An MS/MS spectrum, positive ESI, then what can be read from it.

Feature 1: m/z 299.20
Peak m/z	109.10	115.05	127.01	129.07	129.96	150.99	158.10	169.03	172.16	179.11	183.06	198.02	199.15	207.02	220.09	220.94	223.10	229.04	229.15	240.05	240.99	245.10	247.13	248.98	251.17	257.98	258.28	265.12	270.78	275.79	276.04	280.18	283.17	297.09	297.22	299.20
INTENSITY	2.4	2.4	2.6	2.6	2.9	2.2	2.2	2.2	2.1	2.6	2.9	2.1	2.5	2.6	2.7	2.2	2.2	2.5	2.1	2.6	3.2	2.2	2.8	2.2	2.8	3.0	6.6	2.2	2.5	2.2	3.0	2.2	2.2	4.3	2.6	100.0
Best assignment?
Ion formula probably C18H28NaO2+. This ion alone may not settle the call. RT 6.2 min.

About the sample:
Source: Cyanobacteria
Acquired on: maXis
Preparation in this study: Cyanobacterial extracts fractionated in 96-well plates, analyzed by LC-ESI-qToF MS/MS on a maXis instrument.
Sample metadata: method: LC-ESI-qToF MS/MS, maXis
Dataset: Cyanobacteria
